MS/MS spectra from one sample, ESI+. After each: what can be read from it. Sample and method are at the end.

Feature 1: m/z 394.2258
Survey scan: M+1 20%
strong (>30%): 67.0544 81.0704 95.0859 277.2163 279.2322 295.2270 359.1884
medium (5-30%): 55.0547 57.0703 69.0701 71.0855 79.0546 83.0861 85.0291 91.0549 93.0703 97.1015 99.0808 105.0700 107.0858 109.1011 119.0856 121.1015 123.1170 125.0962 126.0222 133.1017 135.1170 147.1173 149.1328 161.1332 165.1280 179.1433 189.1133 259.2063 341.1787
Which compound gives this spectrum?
C18H36NO6S+; most likely C18H32O6S as [M+NH4]+. No structure assigned. Confidence 0.89. RT 1.5 min. Collision energy 30.
Peak formulas, by exact mass: 359.1884: C18H31O5S+ (loss of H2O + NH3); 341.1787: C18H29O4S+ (loss of 2 H2O + NH3); 295.2270: C18H31O3+ (loss of H5NO3S); 179.1433: C12H19O+; 165.1280: C11H17O+; 161.1332: C12H17+; 149.1328: C11H17+; 147.1173: C11H15+; 135.1170: C10H15+; 133.1017: C10H13+; 125.0962: C8H13O+; 123.1170: C9H15+; 121.1015: C9H13+; 119.0856: C9H11+; 109.1011: C8H13+; 107.0858: C8H11+; 105.0700: C8H9+; 99.0808: C6H11O+; 97.1015: C7H13+; 95.0859: C7H11+; 93.0703: C7H9+; 91.0549: C7H7+; 85.0291: C4H5O2+; 83.0861: C6H11+; 81.0704: C6H9+; 79.0546: C6H7+; 71.0855: C5H11+; 69.0701: C5H9+; 67.0544: C5H7+; 57.0703: C4H9+; 55.0547: C4H7+

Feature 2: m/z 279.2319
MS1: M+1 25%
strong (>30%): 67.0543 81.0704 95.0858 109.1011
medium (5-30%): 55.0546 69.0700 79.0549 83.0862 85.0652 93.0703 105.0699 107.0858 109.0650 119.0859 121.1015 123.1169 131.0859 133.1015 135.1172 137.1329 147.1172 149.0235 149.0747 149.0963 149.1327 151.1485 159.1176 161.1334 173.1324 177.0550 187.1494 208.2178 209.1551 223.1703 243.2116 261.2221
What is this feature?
Fragments with one fitting formula: 151.1485 C11H19+, 149.1327 C11H17+, 149.0963 C10H13O+, 147.1172 C11H15+, 137.1329 C10H17+, 135.1172 C10H15+, 133.1015 C10H13+, 123.1169 C9H15+, 121.1015 C9H13+, 119.0859 C9H11+, 109.1011 C8H13+, 109.0650 C7H9O+, 107.0858 C8H11+, 105.0699 C8H9+, 95.0858 C7H11+, 93.0703 C7H9+, 85.0652 C5H9O+, 69.0700 C5H9+, 67.0543 C5H7+, 55.0546 C4H7+. RT 1.5 min. Collision energy 30.

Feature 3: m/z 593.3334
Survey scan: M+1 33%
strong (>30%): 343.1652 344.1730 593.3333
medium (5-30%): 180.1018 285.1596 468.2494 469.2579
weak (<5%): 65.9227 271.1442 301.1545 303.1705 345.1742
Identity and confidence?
C33H45N4O6+; most likely C33H44N4O6 as [M+H]+. No structure assigned. Likely class: Tetrapyrroles and derivatives. Confidence 0.74. RT 1.6 min. Collision energy 30.
Possible structures for C33H44N4O6 [M+H]+ (probability): CCC1=C(C)C(Cc2[nH]c(C=C3N=C(CC4NC(=O)C(C)C4CC)C(C)=C3CCC(=O)O)c(CCC(=O)O)c2C)NC1=O (in silico) 0.16; not listed 0.84
Peak formulas, by exact mass: 593.3333: C33H45N4O6+ precursor; 469.2579: C28H37O6+ (loss of C5H8N4); 468.2494: C26H34N3O5+ (loss of C7H11NO); 344.1730: C19H24N2O4+•; 343.1652: C19H23N2O4+; 285.1596: C17H21N2O2+; 180.1018: C10H14NO2+

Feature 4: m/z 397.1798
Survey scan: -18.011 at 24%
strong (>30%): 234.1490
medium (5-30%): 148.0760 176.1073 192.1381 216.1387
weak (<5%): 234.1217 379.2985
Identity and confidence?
Ion formula probably C19H29N2O5S+. Confidence 0.56. RT 1.6 min. Collision energy 30.
Peak formulas, by exact mass: 234.1490: C14H20NO2+ (loss of C5H9NO3S); 216.1387: C14H18NO+ (loss of C5H11NO4S); 192.1381: C12H18NO+; 176.1073: C11H14NO+; 148.0760: C9H10NO+

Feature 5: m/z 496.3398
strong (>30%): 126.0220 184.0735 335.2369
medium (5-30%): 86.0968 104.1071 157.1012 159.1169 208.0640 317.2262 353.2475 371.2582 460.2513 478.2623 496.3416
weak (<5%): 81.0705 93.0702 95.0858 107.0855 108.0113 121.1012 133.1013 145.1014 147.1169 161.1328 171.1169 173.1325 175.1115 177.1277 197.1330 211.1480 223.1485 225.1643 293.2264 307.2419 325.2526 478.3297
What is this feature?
Composition C24H51NO7P+; not identified further. This scan alone may not settle the call. The spectrum may be mixed. RT 1.6 min. Collision energy 30.

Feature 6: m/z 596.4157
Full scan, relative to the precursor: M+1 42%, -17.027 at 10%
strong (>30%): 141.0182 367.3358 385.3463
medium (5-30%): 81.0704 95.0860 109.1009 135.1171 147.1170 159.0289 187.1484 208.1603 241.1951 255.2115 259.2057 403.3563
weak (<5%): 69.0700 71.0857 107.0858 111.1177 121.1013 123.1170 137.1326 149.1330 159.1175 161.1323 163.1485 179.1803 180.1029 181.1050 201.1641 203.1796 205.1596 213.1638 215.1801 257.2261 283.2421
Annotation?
C33H58NO8+; most likely C33H54O8 as [M+NH4]+. No structure assigned. Confidence 0.71. RT 1.7 min. Collision energy 30.
Peak formulas, by exact mass: 403.3563: C27H47O2+ (loss of C6H11NO6); 385.3463: C27H45O+; 367.3358: C27H43+; 259.2057: C18H27O+; 257.2261: C19H29+; 255.2115: C19H27+; 241.1951: C18H25+; 205.1596: C14H21O+; 201.1641: C15H21+; 187.1484: C14H19+; 180.1029: C10H14NO2+; 179.1803: C13H23+; 161.1323: C12H17+; 159.0289: C6H7O5+; 149.1330: C11H17+; 147.1170: C11H15+; 141.0182: C6H5O4+; 135.1171: C10H15+; 121.1013: C9H13+; 109.1009: C8H13+; 107.0858: C8H11+; 95.0860: C7H11+; 81.0704: C6H9+

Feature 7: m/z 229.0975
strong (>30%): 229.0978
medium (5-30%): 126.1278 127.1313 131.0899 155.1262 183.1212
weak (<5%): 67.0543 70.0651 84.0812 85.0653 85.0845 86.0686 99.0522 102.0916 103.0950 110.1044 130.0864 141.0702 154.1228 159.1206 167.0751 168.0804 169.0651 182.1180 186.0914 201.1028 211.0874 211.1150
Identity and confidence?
Ion formula probably C13H13N2O2+. This ion alone may not settle the call. The spectrum may be mixed. RT 1.7 min. Collision energy 30.

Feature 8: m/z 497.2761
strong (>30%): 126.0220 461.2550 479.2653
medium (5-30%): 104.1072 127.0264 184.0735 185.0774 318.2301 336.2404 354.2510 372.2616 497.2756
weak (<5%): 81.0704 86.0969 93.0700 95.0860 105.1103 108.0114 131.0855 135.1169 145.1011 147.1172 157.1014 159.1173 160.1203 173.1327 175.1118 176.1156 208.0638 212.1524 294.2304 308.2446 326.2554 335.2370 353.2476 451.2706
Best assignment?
Precursor loses H2O to 479.2653, 2 H2O to 461.2550. Fragments with one fitting formula: 104.1072 C5H14NO+. RT 1.7 min. Collision energy 30.

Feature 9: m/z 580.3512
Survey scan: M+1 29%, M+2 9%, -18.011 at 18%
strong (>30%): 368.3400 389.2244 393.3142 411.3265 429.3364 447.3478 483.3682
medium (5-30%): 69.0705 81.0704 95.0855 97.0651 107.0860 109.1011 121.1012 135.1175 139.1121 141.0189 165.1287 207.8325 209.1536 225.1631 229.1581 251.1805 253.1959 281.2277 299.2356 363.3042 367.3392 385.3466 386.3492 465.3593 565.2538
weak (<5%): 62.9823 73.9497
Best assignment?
Composition C28H54NO9S+; not identified further. This scan alone may not settle the call. RT 1.7 min. Collision energy 30.

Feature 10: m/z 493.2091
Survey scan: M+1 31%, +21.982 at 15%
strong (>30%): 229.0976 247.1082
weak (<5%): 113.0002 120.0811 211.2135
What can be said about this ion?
Ion formula probably C26H29N4O6+. Confidence 0.75. RT 1.7 min. Collision energy 30.
Peak formulas, by exact mass: 247.1082: C13H15N2O3+; 229.0976: C13H13N2O2+

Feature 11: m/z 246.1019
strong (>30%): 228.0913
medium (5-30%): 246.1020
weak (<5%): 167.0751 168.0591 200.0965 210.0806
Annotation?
Precursor loses H2O to 228.0913. RT 1.7 min. Collision energy 30.

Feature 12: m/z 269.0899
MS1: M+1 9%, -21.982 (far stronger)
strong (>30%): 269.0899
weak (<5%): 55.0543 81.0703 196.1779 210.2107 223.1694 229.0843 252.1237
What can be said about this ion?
Composition C13H14N2NaO3+; not identified further. This ion alone may not settle the call. RT 1.7 min. Collision energy 30.

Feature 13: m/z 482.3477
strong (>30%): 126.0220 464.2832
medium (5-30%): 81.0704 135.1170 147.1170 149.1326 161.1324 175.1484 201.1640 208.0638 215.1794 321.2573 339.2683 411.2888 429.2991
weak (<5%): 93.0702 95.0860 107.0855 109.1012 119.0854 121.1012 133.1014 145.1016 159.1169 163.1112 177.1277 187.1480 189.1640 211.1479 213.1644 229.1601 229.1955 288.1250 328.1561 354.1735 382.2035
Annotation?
Composition C27H48NO6+; not identified further. This scan alone may not settle the call. Some main peaks are unassigned, so the spectrum may be mixed. The spectrum may be mixed. RT 1.7 min. Collision energy 30.

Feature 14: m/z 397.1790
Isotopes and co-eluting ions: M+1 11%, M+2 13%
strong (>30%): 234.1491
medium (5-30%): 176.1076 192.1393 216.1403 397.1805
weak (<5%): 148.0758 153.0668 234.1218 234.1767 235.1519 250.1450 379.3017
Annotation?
Ion formula probably C19H29N2O5S+. Likely class: Carboxylic acids and derivatives. Confidence 0.81. RT 1.7 min. Collision energy 30.
Peak formulas, by exact mass: 397.1805: C19H29N2O5S+ precursor; 234.1491: C14H20NO2+ (loss of C5H9NO3S); 192.1393: C12H18NO+; 176.1076: C11H14NO+

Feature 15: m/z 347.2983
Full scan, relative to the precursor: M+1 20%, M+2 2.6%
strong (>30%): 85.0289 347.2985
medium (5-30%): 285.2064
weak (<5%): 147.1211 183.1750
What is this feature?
Fragments with one fitting formula: 85.0289 C4H5O2+. Candidate ion formulas, none certain: C20H43O2S+ (76% of fragment height). RT 1.7 min. Collision energy 30.

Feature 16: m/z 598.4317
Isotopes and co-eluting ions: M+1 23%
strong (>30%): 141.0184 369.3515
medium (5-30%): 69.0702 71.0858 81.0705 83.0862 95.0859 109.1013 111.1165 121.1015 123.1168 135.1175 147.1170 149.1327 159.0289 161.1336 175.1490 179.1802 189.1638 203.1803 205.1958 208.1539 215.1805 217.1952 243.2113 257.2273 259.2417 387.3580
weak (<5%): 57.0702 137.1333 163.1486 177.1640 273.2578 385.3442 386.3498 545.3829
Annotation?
Ion formula probably C33H60NO8+. Confidence 0.59. RT 1.7 min. Collision energy 30.
Peak formulas, by exact mass: 545.3829: C33H53O6+ (loss of 2 H2O + NH3); 369.3515: C27H45+; 273.2578: C20H33+; 259.2417: C19H31+; 257.2273: C19H29+; 243.2113: C18H27+; 217.1952: C16H25+; 215.1805: C16H23+; 208.1539: C9H22NO4+; 205.1958: C15H25+; 203.1803: C15H23+; 189.1638: C14H21+; 179.1802: C13H23+; 177.1640: C13H21+; 175.1490: C13H19+; 163.1486: C12H19+; 161.1336: C12H17+; 159.0289: C6H7O5+; 149.1327: C11H17+; 147.1170: C11H15+; 141.0184: C6H5O4+; 137.1333: C10H17+; 135.1175: C10H15+; 123.1168: C9H15+; 121.1015: C9H13+; 111.1165: C8H15+; 109.1013: C8H13+; 95.0859: C7H11+; 83.0862: C6H11+; 81.0705: C6H9+; 71.0858: C5H11+; 69.0702: C5H9+; 57.0702: C4H9+

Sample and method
Mass spectrometer: Thermo Q Exactive HF hybrid Orbitrap
Sample: run type: pooled QC; material: Feces; chromatography: HILIC; XBridge BEH Amide (100 x 2.1mm,2.5um)
Study: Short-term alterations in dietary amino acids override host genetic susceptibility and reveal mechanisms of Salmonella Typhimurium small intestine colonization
